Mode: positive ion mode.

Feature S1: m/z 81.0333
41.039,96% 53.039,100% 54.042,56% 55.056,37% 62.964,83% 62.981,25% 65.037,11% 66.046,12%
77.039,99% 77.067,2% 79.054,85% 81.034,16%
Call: Tentative composition C5H5O+. This spectrum alone may not be enough to confirm it. Much of the strong signal is not assigned to this ion.

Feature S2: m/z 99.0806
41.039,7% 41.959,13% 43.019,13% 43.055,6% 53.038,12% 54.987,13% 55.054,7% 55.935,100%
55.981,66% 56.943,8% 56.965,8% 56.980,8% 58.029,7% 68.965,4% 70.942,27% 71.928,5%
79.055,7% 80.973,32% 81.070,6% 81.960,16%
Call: Ion C6H11O+, likely [M+H]+ of C6H10O; structure open. Much of the strong signal is not assigned to this ion.

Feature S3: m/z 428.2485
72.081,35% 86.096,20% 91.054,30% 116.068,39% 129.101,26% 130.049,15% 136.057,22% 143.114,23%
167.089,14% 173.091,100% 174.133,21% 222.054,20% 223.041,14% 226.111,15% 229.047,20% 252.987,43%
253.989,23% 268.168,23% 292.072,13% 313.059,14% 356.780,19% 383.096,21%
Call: By mass alone: 130.049 C5H8NO3+, 91.054 C7H7+, 86.096 C5H12N+, 72.081 C4H10N+. Often a marker: 91.054 (benzyl or tropylium), 86.096 (leucine or isoleucine immonium); isomers are possible. No formula scored well. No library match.

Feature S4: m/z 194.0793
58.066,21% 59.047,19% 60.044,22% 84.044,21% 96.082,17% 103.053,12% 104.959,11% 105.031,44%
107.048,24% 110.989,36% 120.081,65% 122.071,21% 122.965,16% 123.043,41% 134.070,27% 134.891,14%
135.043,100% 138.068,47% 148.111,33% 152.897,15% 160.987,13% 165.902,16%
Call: By mass alone: 120.081 C8H10N+, 84.044 C4H6NO+, 60.044 C2H6NO+, 58.066 C3H8N+. Often a marker: 120.081 (phenylalanine immonium), 84.044 (glutamate or glutamine fragment); isomers are possible. No formula scored well. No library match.

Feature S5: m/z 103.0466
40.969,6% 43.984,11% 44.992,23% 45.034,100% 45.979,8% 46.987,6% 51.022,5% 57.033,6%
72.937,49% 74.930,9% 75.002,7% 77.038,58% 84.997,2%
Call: No formula scored well. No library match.

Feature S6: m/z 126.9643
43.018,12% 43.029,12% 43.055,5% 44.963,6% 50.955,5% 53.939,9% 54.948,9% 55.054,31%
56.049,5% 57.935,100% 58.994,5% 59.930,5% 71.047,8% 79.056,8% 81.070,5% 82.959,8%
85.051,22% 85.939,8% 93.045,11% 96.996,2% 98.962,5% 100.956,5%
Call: No formula scored well. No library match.

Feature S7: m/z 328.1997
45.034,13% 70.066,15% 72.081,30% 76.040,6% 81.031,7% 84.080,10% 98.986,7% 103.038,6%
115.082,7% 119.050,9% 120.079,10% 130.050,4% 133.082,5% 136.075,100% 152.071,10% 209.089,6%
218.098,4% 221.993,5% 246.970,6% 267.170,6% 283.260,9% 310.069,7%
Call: By mass alone: 103.038 C4H7O3+, 84.080 C5H10N+, 76.040 C2H6NO2+, 72.081 C4H10N+, 70.066 C4H8N+, 45.034 C2H5O+. No formula scored well. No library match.

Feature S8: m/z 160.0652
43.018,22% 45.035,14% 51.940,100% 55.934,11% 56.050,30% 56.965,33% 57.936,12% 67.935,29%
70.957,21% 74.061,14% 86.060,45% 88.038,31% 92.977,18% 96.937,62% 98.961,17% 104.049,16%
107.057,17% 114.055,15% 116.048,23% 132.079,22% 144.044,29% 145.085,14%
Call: By mass alone: 86.060 C4H8NO+, 56.050 C3H6N+. No formula scored well. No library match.

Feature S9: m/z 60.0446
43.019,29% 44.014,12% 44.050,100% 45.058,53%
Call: The ion is C2H6NO+.

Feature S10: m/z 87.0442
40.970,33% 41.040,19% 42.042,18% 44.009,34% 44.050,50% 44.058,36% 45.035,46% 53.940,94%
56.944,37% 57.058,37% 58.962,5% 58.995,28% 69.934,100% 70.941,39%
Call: Ion C4H7O2+, likely [M+H]+ of C4H6O2; structure open. Much of the strong signal is not assigned to this ion.

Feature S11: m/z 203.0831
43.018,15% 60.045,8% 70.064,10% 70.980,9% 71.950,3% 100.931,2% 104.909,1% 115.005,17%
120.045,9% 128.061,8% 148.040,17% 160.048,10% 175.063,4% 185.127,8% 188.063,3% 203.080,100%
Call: By mass alone: 70.064 C4H8N+, 43.018 C2H3O+. Often a marker: 70.064 (proline immonium); isomers are possible. No formula scored well. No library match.

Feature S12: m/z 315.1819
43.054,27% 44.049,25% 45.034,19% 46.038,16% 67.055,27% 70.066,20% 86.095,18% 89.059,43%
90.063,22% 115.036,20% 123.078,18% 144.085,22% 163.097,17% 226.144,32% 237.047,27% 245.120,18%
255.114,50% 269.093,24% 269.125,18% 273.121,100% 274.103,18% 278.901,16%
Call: By mass alone: 89.059 C4H9O2+, 70.066 C4H8N+, 67.055 C5H7+, 45.034 C2H5O+, 44.049 C2H6N+, 43.054 C3H7+. Often a marker: 89.059 (polyethylene glycol unit), 70.066 (proline immonium); isomers are possible. No formula scored well. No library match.

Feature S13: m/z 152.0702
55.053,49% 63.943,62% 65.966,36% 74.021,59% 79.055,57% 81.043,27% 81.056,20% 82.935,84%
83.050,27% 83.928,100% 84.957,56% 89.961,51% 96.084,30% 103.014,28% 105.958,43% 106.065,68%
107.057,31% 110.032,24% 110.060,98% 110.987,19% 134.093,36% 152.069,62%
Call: Ion C8H10NO2+, likely [M+H]+ of C8H9NO2; structure open. Much of the strong signal is not assigned to this ion.

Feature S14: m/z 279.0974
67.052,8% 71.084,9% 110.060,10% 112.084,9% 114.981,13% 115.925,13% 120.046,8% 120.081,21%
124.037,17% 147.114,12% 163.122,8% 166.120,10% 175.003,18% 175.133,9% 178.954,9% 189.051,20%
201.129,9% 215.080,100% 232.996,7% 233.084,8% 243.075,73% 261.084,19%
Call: Ion C13H15N2O5+, likely [M+H]+ of C13H14N2O5; structure open.
Annotated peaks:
- 110.060 C6H8NO+
- 120.081 C8H10N+
- 163.122 C10H15N2+
- 189.051 C6H9N2O5+
- 215.080 C12H11N2O2+
- 243.075 C13H11N2O3+

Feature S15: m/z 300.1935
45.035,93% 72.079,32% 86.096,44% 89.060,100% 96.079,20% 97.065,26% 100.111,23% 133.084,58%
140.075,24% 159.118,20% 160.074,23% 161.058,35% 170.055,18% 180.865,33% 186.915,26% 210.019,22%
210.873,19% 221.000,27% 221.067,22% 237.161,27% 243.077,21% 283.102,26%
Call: Tentative composition C14H26N3O4+. This spectrum alone may not be enough to confirm it.

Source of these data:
Sample origin: Homo sapiens
MS platform: 6545 Q-TOF LC/MS
Data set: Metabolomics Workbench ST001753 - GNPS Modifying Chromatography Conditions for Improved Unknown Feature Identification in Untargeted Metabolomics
Keywords: GNPS
